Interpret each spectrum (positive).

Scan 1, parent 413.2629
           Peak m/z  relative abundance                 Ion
           114.0918                   8
           119.0870                   8
           124.1088                   6
           126.1261                  12
           145.1002                   8           C11H13+
           147.1154                  18           C11H15+
           159.1154                  12           C12H15+
           161.1298                  21
           173.1307                  11
           201.1620                  14
           253.1929                  36
           255.2092                  59
           271.2022                  51 C17H28NaO+ (loss of C7H10O3)
           272.2071                  12
           273.2186                  14
           396.3228                  36
           398.3397                  28
           413.2626                 100 C24H38NaO4+ precursor
Annotation: Ion formula probably C24H38NaO4+. This scan alone may not settle the call. Estimated probability 0.75. Eluted at 5.9 min.
Chance of each structure for C24H38O4 [M+Na]+: 18% Apocholic acid, CC(CCC(=O)O)C1CCC2=C3CCC4CC(O)CCC4(C)C3CC(O)C21C; 82% something else

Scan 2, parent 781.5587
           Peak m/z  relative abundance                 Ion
           255.1571                   4         C14H23O4+
           309.2536                  33
           310.2555                   7
           337.2457                  13
           355.2592                  69         C24H35O2+
           356.2628                  14
           357.2734                   4
           373.2700                 100         C24H37O3+
           374.2714                  27
           375.2780                   4
           391.2807                  55         C24H39O4+
           392.2839                  10
           393.2874                   6
Annotation: Composition C48H77O8+; not identified further. This scan alone may not settle the call. Estimated probability 0.94. Eluted at 6.0 min.

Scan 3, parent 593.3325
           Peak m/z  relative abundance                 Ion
           180.0997                  42
           181.1072                   5
           289.1590                   4          C21H21O+
           299.1395                   4
           300.1356                   4
           301.1552                 100
           302.1536                  30         C21H20NO+
           303.1677                   4       C17H23N2O3+
           365.1371                  12         C22H21O5+
           467.2391                   5 C28H35O6+ (loss of C5H10N4)
Annotation: Ion C33H45N4O6+, likely [M+H]+ of C33H44N4O6; structure open. Class: Tetrapyrroles and derivatives. This scan alone may not settle the call. Estimated probability 0.89. Eluted at 7.1 min.
Chance of each structure for C33H44N4O6 [M+H]+: 27% CCC1=C(C)C(Cc2[nH]c(Cc3[nH]c(CC4NC(=O)C(C)C4CC)c(C)c3CCC(=O)O)c(CCC(=O)O)c2C)=NC1=O; 5% CCC1=C(C)C(Cc2[nH]c(Cc3[nH]c(CC4NC(=O)C(CC)=C4C)c(C)c3CCC(=O)O)c(CCC(=O)O)c2C)NC1=O; 68% something else

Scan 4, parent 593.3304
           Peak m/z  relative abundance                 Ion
           130.0655                   5            C9H8N+
           180.1010                 100        C10H14NO2+
           181.0869                   5
           181.1056                   5
           213.1692                   5        C10H21N4O+
           249.1086                   4        C9H17N2O6+
           251.1779                   5           C19H23+
           289.1532                   6       C16H21N2O3+
           301.1483                   7       C12H21N4O5+
           303.1653                  28       C12H23N4O5+
           304.1667                   8
           343.1600                  41       C14H23N4O6+
           344.1718                   5
           362.1462                   4
           462.1796                   5
           466.2372                   6 C31H32NO3+ (loss of C2H13N3O3)
           467.2466                   5
           468.2487                  12
Annotation: Ion C33H45N4O6+, likely [M+H]+ of C33H44N4O6; structure open. Class: Tetrapyrroles and derivatives. Estimated probability 0.88. Eluted at 5.8 min.
Chance of each structure for C33H44N4O6 [M+H]+: 46% Urobilinogen, CCC1=C(C)C(Cc2[nH]c(Cc3[nH]c(CC4NC(=O)C(C)=C4CC)c(C)c3CCC(=O)O)c(CCC(=O)O)c2C)NC1=O; 4% CCC1=C(C)C(Cc2[nH]c(Cc3[nH]c(C=C4NC(=O)C(C)C4CC)c(C)c3CCC(=O)O)c(CCC(=O)O)c2C)NC1=O; 4% CCC1=C(C)C(Cc2[nH]c(Cc3[nH]c(CC4NC(=O)C(CC)=C4C)c(C)c3CCC(=O)O)c(CCC(=O)O)c2C)NC1=O; 46% something else

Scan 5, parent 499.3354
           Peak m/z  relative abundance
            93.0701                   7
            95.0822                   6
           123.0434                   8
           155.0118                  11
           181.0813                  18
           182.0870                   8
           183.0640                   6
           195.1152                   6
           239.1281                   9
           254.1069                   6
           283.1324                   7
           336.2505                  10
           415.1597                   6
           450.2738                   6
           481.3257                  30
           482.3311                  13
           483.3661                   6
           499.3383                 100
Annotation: Neutral losses: H2O to 481.3257. Candidate ion formulas, none certain: C26H47N2O7+ (70% of fragment height). The first would be C26H46N2O7 as [M+H]+. Assuming C26H47N2O7+: main product ions: 481.3257 C26H45N2O6+, 336.2505 C20H34NO3+, 239.1281 C13H19O4+, 195.1152 C15H15+, 183.0640 C9H11O4+, 181.0813 C5H13N2O5+, 123.0434 C7H7O2+, 93.0701 C7H9+. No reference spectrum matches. Eluted at 7.4 min.

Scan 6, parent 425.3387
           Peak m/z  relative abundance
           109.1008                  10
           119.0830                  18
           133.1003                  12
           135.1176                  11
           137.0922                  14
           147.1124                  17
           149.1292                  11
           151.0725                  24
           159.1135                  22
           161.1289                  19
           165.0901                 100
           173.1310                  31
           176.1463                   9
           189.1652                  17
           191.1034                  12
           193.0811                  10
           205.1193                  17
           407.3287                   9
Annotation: Ion C29H45O2+, likely [M+H]+ of C29H44O2; structure open. Eluted at 7.4 min.

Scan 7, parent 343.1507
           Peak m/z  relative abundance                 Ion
           105.0334                 100            C7H5O+
           106.0372                  14
           163.0738                  25 C10H11O2+ (loss of C10H12O3)
           164.0802                   5
Annotation: [M+H]+ of C20H22O5; a weak lead is Di(propylene glycol) dibenzoate, CC(COCC(C)OC(=O)c1ccccc1)OC(=O)c1ccccc1 or something close to it. This scan alone may not settle the call. Estimated probability 0.67. Eluted at 7.1 min.
Chance of each structure for C20H22O5 [M+H]+: 38% Di(propylene glycol) dibenzoate, CC(COCC(C)OC(=O)c1ccccc1)OC(=O)c1ccccc1; 9% 3-(2-benzoyloxypropoxy)propyl benzoate, CC(COCCCOC(=O)c1ccccc1)OC(=O)c1ccccc1; 7% 2-(2-benzoyloxypropoxy)propyl benzoate, CC(COC(=O)c1ccccc1)OCC(C)OC(=O)c1ccccc1; 46% something else

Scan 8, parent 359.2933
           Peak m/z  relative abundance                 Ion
            93.0696                  13             C7H9+
            95.0825                  12
            96.0865                   8
           105.0339                 100            C7H5O+
           105.0740                  11
           107.0851                  12            C8H11+
           109.1013                  12            C8H13+
           120.0896                   8
           121.1014                  22            C9H13+
           133.1022                  13
           135.1144                  44
           147.1166                  11           C11H15+
           149.1319                  16           C11H17+
           161.1380                  12
           163.0752                  34 C10H11O2+ (loss of C14H28)
           175.1463                   9 C13H19+ (loss of C11H20O2)
           187.1521                   9
           227.1799                   9 C17H23+ (loss of C7H16O2)
Annotation: Ion formula probably C24H39O2+. Estimated probability 0.76. Eluted at 7.1 min.

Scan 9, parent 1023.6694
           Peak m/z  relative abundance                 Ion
           341.2817                   7          C24H37O+
           494.3286                  63        C24H48NO9+
           495.3293                  21
           512.3380                 100
           513.3427                  30
           514.3481                   6
Annotation: Ion formula probably C62H91N2O10+. Class: Steroids and steroid derivatives. Estimated probability 0.90. Eluted at 7.4 min.

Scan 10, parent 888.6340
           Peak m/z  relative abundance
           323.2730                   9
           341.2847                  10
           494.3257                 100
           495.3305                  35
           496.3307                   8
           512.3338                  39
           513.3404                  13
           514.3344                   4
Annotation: Ion formula probably C54H88NaO8+. What was isolated is the M+1 isotope of that ion. Eluted at 7.4 min.

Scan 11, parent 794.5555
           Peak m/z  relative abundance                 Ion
           325.2521                   7          C23H33O+
           353.2468                   4         C24H33O2+
           371.2552                  77         C24H35O3+
           372.2596                  25
           389.2657                 100         C24H37O4+
           390.2715                  27
           391.2716                   5
           406.2918                  37        C24H40NO4+
           407.2951                  10
           411.2480                  44
Annotation: Ion formula probably C48H76NO8+. Another ion of the same compound would help confirm this. Estimated probability 0.54. Eluted at 6.1 min.

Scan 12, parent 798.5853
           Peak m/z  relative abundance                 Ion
           309.2538                   5
           337.2484                   6
           355.2603                  17         C24H35O2+
           356.2643                   5
           373.2695                  47         C24H37O3+
           374.2746                  10
           391.2807                 100         C24H39O4+
           392.2835                  24
           408.3052                   5
           413.2580                  10
Annotation: Ion formula probably C48H80NO8+. Another ion of the same compound would help confirm this. Estimated probability 0.85. Eluted at 6.0 min.

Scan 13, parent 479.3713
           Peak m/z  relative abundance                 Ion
            81.0717                   8
            95.0867                   9
           123.1162                  11            C9H15+
           149.0929                  11
           163.1051                   9
           165.0895                 100         C10H13O2+
           166.0925                  15
           175.1130                  10
           177.0896                  26         C11H13O2+
           179.1018                  10
           191.1018                  25
           203.1096                  19
           205.1206                  29         C13H17O2+
           213.1231                  10
           217.1157                  10
           231.1363                  35         C15H19O2+
           245.1484                  11
           425.3376                  12 C29H45O2+ (loss of 3 H2O)
Annotation: Ion formula probably C29H51O5+. This scan alone may not settle the call. Estimated probability 0.77. Eluted at 7.0 min.

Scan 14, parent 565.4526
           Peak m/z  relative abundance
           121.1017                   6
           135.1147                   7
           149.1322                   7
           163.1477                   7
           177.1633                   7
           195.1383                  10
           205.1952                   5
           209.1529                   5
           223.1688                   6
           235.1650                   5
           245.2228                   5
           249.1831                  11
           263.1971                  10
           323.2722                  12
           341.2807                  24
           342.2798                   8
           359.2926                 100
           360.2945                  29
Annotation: Fragments with one fitting formula: 163.1477 C12H19+, 149.1322 C11H17+, 121.1017 C9H13+. No confident formula. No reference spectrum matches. Eluted at 7.3 min.

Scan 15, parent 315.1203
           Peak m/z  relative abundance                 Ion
           105.0327                  98    C7H5O+ benzoyl
           106.0370                  18
           149.0580                 100 C9H9O2+ (loss of C9H10O3)
           150.0628                  13
Annotation: Likely Diethylene glycol dibenzoate, O=C(OCCOCCOC(=O)c1ccccc1)c1ccccc1 (C18H18O5, [M+H]+). Estimated probability 0.81. Eluted at 6.3 min.
Chance of each structure for C18H18O5 [M+H]+: 81% Diethylene glycol dibenzoate, O=C(OCCOCCOC(=O)c1ccccc1)c1ccccc1; 19% something else

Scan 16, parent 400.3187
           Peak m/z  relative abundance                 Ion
            95.0859                  46            C7H11+
           105.0696                  20             C8H9+
           107.0858                  68            C8H11+
           109.1010                  43            C8H13+
           121.1009                  42            C9H13+
           123.1171                  21            C9H15+
           133.1001                  29           C10H13+
           135.1162                 100           C10H15+
           147.1168                  38           C11H15+
           149.1320                  66           C11H17+
           161.1322                  31           C12H17+
           163.1481                  28           C12H19+
           175.1470                  22           C13H19+
           177.1251                  25
           187.1494                  21
           189.1638                  23           C14H21+
           195.1358                  20         C12H19O2+
           323.2691                  20
Annotation: Ion formula probably C26H42NO2+. Another ion of the same compound would help confirm this. Estimated probability 0.73. Eluted at 7.3 min.

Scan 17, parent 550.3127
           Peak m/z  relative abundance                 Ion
           145.0956                   4
           149.0831                   3         C9H11NO+•
           149.1318                   4           C11H17+
           178.1372                   3
           179.1041                   5        C9H16NaO2+
           189.1595                   3
           194.0409                   3        C7H9NNaO4+
           223.0988                   3        C15H13NO+•
           239.0788                   3       C11H13NO5+•
           253.1411                   3
           257.1846                   4        C16H26NaO+
           261.1087                   3       C13H18NaO4+
           337.2728                   5         C21H37O3+
           360.1610                   3
           532.2983                  22 C31H43NNaO5+ (loss of H2O)
           533.3044                   4
           548.2783                   4
           550.3116                 100 C31H45NNaO6+ precursor
Annotation: Ion formula probably C31H45NNaO6+. This scan alone may not settle the call. Estimated probability 0.72. Eluted at 6.5 min.

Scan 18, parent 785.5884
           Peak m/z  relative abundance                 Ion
           135.1173                   4           C10H15+
           339.2669                  12          C24H35O+
           357.2750                 100         C24H37O2+
           358.2798                  26
           375.2816                  15
           376.2864                   8
Annotation: Composition C48H81O8+; not identified further. This scan alone may not settle the call. Estimated probability 0.97. Eluted at 5.9 min.

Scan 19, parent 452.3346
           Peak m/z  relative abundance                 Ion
           109.1002                  14            C8H13+
           131.0852                  10           C10H11+
           135.1168                  23           C10H15+
           147.1180                  26
           149.1298                  13
           175.1494                  16
           187.1443                  13
           195.1233                  11          C8H19O5+
           201.1611                  20
           211.1523                  13
           215.1771                  25           C16H23+
           229.1950                  11           C17H25+
           235.1708                  17
           247.1683                  20         C16H23O2+
           261.1814                  10
           339.2641                  12 C24H35O+ (loss of C2H11NO4)
           357.2758                 100 C24H37O2+ (loss of C2H9NO3)
           358.2833                  16        C24H38O2+•
Annotation: [M+NH4]+ of C26H42O5; a weak lead is CC(=O)OC1CCC2(C)C(CCC3C2CC(O)C2(C)C(C(C)CCC(=O)O)CCC32)C1 or something close to it. Class: Steroids and steroid derivatives. Estimated probability 0.51. Eluted at 6.3 min.
Chance of each structure for C26H42O5 [M+NH4]+: 29% CC(=O)OC1CCC2(C)C(CCC3C2CC(O)C2(C)C(C(C)CCC(=O)O)CCC32)C1; 13% CC(=O)OC1CC2C(CCC3CC(O)CCC32C)C2CCC(C(C)CCC(=O)O)C12C; 10% CC(=O)OC1CCC2(C)C(C1)CC(O)C1C2CCC2(C)C(C(C)CCC(=O)O)CCC12; 5% CC(=O)OC1CC2CC(O)CCC2(C)C2CCC3(C)C(C(C)CCC(=O)O)CCC3C12; 5% CC(=O)OC1CCC2(C)C3CCC4(C)C(C(C)CCC(=O)O)CCC4C3CCC2(O)C1; 38% something else

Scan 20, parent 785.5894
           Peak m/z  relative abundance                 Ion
           223.1658                   5
           261.1792                   6
           309.2537                  30
           310.2604                  12
           327.2646                   6          C23H35O+
           337.2500                   8          C24H33O+
           338.2552                   5
           355.2581                  48
           356.2690                  17        C24H36O2+•
           357.2784                  15         C24H37O2+
           373.2706                 100         C24H37O3+
           374.2708                  30
           375.2733                   8
           391.2818                  50         C24H39O4+
           392.2823                  29
           393.1874                   8         C21H29O7+
           393.2899                   6
           395.1642                   4
Annotation: Ion formula probably C48H81O8+. Estimated probability 0.58. Eluted at 5.9 min.

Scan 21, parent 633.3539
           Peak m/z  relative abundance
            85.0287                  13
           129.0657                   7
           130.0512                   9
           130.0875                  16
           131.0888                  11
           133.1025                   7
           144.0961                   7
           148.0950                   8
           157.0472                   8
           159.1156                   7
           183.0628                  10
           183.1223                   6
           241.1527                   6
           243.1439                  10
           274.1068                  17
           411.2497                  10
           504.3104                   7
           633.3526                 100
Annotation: Neutral losses: C5H7NO3 to 504.3104. Fragments with one fitting formula: 148.0950 C6H14NO3+, 85.0287 C4H5O2+. No confident formula. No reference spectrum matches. Eluted at 6.3 min.

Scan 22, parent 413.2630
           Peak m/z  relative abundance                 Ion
           114.0902                   9
           126.1267                  11
           145.1002                  10           C11H13+
           147.1148                  22
           159.1155                  16           C12H15+
           161.1303                  30
           173.1301                  10
           201.1608                   6
           213.1606                   4
           253.1922                  23
           255.2082                 100
           271.2039                  34
           272.2056                   6
           273.2192                  42
           396.3228                  25
           397.3275                   8
           398.3372                  47
           413.2619                   5 C24H38NaO4+ precursor
Annotation: Tentatively 12-Ketolithocholic acid, CC(CCC(=O)O)C1CCC2C3CCC4CC(O)CCC4(C)C3CC(=O)C12C (C24H38O4, [M+Na]+). Class: Steroids and steroid derivatives. Another ion of the same compound would help confirm this. Estimated probability 0.54. Eluted at 6.0 min.

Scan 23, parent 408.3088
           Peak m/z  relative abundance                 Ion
           145.0999                  32           C11H13+
           149.1328                  32           C11H17+
           163.1446                  10
           171.1147                   9
           197.1370                  10
           199.1484                  31           C15H19+
           200.1493                  12
           213.1620                  26 C16H21+ (loss of C8H21NO4)
           215.1804                  10
           225.1599                  11
           227.1797                  18
           239.1772                  13
           241.1925                  10
           309.2551                 100 C23H33+ (loss of CH9NO4)
           310.2617                  21
           337.2538                  28 C24H33O+ (loss of H9NO3)
           355.2615                  35 C24H35O2+ (loss of 2 H2O + NH3)
           356.2606                  10
Annotation: Tentatively 12-Ketolithocholic acid, CC(CCC(=O)O)C1CCC2C3CCC4CC(O)CCC4(C)C3CC(=O)C12C (C24H38O4, [M+NH4]+). Class: Steroids and steroid derivatives. Estimated probability 0.55. Eluted at 6.0 min.
Chance of each structure for C24H38O4 [M+NH4]+: 55% 12-Ketolithocholic acid, CC(CCC(=O)O)C1CCC2C3CCC4CC(O)CCC4(C)C3CC(=O)C12C; 6% 7beta-Hydroxy-12-oxo-5beta-cholan-24-oic Acid, CC(CCC(=O)O)C1CCC2C3C(O)CC4CCCCC4(C)C3CC(=O)C12C; 6% 7alpha-hydroxy-3-oxo-5beta-cholan-24-oate, CC(CCC(=O)O)C1CCC2C3C(O)CC4CC(=O)CCC4(C)C3CCC12C; 33% something else

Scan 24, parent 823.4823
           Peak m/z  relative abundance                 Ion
           109.0283                  99           C6H5O2+
           127.0369                  47
           139.0380                   7           C7H7O3+
           169.0470                  84
           170.0509                   9
           187.0587                  97          C8H11O5+
           188.0618                  12
           189.1555                   7
           203.1733                   7
           223.0558                  12
           229.0663                  11
           247.0794                 100         C10H15O7+
           248.0828                  17
           343.1009                   7         C15H19O9+
           361.1078                  12         C22H17O5+
           379.1152                   6         C22H19O6+
           409.3426                  30          C29H45O+
           410.3395                  17
Annotation: Ion formula probably C44H71O14+. Estimated probability 0.53. Eluted at 6.6 min.

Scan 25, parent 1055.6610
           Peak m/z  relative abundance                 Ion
           155.0712                   7
           249.1331                   5         C11H21O6+
           492.3069                  55        C31H42NO4+
           493.3189                  20        C34H41N2O+
           494.3146                   4
           510.3177                  43        C31H44NO5+
           511.3219                  18
           512.3258                   5
           528.3274                 100
           529.3339                  29
Annotation: Ion formula probably C62H91N2O12+. Class: Steroids and steroid derivatives. Estimated probability 0.72. Eluted at 6.5 min.
Chance of each structure for C31H45NO6 [2M+H]+: 12% CC(CCC(=O)Nc1ccc(O)c(C(=O)O)c1)C1CCC2C3C(O)CC4CC(O)CCC4(C)C3CCC12C; 10% CC(CCC(=O)Nc1ccc(O)c(C(=O)O)c1)C1CCC2C3CCC4CC(O)CCC4(C)C3CC(O)C12C (in silico); 4% CC(C(CC(=O)O)OC(=O)c1cc(N)ccc1O)C1CCC2C3C(O)CC4CCCCC4(C)C3CCC12C; 74% something else

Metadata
Listed for the study as a whole: Homo sapiens, Bacteria
MS platform: Orbitrap Fusion
Preparation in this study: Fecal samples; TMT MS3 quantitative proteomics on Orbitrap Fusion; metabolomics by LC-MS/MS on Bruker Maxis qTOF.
Data set: UC Severity Multiomics MSV000082094
Tags: Ulcerative Colitis, Metaproteomics, Quantitative Proteomics
